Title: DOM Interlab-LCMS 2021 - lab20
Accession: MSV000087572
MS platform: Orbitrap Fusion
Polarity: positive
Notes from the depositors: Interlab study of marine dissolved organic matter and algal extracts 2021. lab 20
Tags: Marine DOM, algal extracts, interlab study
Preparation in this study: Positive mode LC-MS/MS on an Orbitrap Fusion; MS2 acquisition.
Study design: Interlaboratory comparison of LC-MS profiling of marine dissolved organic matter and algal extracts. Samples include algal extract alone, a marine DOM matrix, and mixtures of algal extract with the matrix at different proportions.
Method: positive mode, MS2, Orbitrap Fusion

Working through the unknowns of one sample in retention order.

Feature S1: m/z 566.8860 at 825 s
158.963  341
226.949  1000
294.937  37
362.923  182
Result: Likely inorganic or metal-containing ion.

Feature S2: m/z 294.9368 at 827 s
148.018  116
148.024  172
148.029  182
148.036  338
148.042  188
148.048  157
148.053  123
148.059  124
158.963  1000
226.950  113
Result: Likely salt cluster ion: C4O4F6Na3+.

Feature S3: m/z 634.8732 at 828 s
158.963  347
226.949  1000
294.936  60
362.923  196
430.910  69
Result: Likely inorganic or metal-containing ion.

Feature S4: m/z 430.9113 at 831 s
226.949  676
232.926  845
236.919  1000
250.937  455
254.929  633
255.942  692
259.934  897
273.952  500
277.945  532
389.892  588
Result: Likely inorganic or metal-containing ion.

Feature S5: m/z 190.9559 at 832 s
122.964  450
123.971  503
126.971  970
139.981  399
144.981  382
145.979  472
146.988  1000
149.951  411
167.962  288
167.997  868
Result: Likely inorganic or metal-containing ion.

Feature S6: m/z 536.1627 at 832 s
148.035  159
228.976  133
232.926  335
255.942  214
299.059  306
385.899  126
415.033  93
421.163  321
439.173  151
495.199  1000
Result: Likely siloxane background ion. This scan alone may not settle the call.

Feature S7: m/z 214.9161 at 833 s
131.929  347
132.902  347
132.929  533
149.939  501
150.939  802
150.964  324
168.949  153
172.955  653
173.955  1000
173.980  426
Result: Likely inorganic or metal-containing ion.

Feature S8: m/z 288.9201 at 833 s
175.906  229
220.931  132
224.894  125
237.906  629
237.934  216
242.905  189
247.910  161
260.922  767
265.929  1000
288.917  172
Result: Likely inorganic or metal-containing ion.

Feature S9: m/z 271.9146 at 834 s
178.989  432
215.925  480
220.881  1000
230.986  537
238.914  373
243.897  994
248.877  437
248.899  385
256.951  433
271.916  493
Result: Likely inorganic or metal-containing ion.

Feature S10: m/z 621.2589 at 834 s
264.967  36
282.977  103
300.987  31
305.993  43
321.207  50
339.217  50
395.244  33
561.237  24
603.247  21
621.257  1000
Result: Neutral losses: H2O to 603.247, C2H4O2 to 561.237. No formula scored well. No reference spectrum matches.

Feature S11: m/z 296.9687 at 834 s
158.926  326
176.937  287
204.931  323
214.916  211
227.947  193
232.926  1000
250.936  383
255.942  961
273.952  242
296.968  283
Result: Likely inorganic or metal-containing ion.

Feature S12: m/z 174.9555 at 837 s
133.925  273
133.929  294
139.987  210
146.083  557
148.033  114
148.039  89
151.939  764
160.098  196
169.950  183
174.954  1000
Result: No formula scored well. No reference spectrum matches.

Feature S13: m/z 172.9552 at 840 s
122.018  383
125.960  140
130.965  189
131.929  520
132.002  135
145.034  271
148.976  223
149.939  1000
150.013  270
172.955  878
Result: Likely inorganic or metal-containing ion. This scan alone may not settle the call.

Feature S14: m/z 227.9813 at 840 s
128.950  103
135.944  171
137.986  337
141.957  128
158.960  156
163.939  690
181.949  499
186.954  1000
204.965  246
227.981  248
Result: Likely inorganic or metal-containing ion.

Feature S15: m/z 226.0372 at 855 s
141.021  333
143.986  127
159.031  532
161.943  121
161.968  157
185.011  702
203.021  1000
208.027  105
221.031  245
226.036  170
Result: Likely calcium adduct ion: CaC8H12NO4+.

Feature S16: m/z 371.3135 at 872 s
129.053  648 [C6H9O3+]
147.064  1000 [C6H11O4+]
148.018  74
148.024  91
148.030  92
148.036  230
148.041  113
148.047  111
285.008  158
355.067  166
Result: [M+H]+ of C22H42O4, probably Di(2-ethylhexyl) adipate, CCCCC(CC)COC(=O)CCCCC(=O)OCC(CC)CCCC. Likely class: Fatty Acyls.
Chance of each structure for C22H42O4 [M+H]+: Di(2-ethylhexyl) adipate, CCCCC(CC)COC(=O)CCCCC(=O)OCC(CC)CCCC (0.80); none of these (0.20)

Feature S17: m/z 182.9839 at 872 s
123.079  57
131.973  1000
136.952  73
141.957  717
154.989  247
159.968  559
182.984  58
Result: Likely inorganic or metal-containing ion.

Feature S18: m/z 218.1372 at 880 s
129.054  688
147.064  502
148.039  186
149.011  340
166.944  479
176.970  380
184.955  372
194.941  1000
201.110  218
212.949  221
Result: Ion C10H20NO4+, likely [M+NH4]+ of C10H16O4; structure open. Some main peaks are unassigned, so the spectrum may be mixed.

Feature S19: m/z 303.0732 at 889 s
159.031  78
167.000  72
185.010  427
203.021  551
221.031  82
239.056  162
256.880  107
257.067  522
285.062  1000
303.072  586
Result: Neutral losses: H2O to 285.062, CH2O2 to 257.067, CH2O2 + H2O to 239.056. No formula scored well. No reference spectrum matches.

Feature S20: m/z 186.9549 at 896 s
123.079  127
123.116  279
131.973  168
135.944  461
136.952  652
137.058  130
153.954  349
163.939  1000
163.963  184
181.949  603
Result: Likely inorganic or metal-containing ion.

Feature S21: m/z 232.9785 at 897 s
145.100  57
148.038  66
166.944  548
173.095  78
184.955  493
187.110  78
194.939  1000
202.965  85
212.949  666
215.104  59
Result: Likely inorganic or metal-containing ion.

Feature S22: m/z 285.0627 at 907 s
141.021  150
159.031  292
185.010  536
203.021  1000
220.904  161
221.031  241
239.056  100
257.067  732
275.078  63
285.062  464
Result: Likely metal adduct ion.

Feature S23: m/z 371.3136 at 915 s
129.053  756 [C6H9O3+]
147.064  1000 [C6H11O4+]
148.018  74
148.024  81
148.029  100
148.035  189
148.041  90
148.046  92
285.007  178
355.067  75
Result: [M+H]+ of C22H42O4, probably Di(2-ethylhexyl) adipate, CCCCC(CC)COC(=O)CCCCC(=O)OCC(CC)CCCC.
Chance of each structure for C22H42O4 [M+H]+: Di(2-ethylhexyl) adipate, CCCCC(CC)COC(=O)CCCCC(=O)OCC(CC)CCCC (0.81); none of these (0.19)

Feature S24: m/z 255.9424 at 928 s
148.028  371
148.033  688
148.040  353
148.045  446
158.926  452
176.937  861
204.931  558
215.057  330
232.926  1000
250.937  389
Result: Likely inorganic or metal-containing ion.

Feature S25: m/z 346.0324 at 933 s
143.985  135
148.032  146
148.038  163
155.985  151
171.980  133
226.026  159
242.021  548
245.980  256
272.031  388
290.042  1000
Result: Likely iron adduct ion: FeC12H18O8+.

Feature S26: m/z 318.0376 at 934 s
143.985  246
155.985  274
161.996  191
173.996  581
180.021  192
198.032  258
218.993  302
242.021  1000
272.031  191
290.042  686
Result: Likely iron adduct ion: FeC11H18O7+.

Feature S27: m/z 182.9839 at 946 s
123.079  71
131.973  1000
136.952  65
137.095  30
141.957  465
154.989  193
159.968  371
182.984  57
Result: Likely inorganic or metal-containing ion.

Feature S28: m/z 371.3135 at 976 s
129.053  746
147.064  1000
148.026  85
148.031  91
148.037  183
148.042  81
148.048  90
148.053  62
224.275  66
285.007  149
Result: By mass alone: 147.064 C6H11O4+, 129.053 C6H9O3+. No formula scored well. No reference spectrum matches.

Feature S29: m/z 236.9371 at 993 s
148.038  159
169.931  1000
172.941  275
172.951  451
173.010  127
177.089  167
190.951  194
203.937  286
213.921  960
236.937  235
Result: Likely inorganic or metal-containing ion.

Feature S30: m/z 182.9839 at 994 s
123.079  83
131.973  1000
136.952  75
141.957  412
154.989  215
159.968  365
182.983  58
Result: Likely inorganic or metal-containing ion.

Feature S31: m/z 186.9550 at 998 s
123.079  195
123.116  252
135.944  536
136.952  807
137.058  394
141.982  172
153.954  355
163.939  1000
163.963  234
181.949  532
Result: Likely inorganic or metal-containing ion.

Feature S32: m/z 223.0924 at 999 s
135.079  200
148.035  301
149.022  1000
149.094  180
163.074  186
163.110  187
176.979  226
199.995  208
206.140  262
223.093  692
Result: Composition C10H16NaO4+; not identified further. This ion alone may not settle the call.

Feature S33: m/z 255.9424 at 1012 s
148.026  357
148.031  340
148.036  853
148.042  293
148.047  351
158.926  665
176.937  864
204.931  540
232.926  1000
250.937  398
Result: Likely inorganic or metal-containing ion.

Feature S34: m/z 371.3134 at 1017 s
129.053  617 [C6H9O3+]
147.064  1000 [C6H11O4+]
148.019  67
148.025  67
148.035  194
148.041  81
148.046  85
148.056  61
285.007  148
355.068  103
Result: [M+H]+ of C22H42O4, probably Di(2-ethylhexyl) adipate, CCCCC(CC)COC(=O)CCCCC(=O)OCC(CC)CCCC. Likely class: Fatty Acyls.
Chance of each structure for C22H42O4 [M+H]+: Di(2-ethylhexyl) adipate, CCCCC(CC)COC(=O)CCCCC(=O)OCC(CC)CCCC (0.81); none of these (0.19)

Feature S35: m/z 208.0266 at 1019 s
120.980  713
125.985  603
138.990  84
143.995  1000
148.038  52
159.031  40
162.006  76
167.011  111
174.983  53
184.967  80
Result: Likely calcium adduct ion: CaC8H10NO3+.
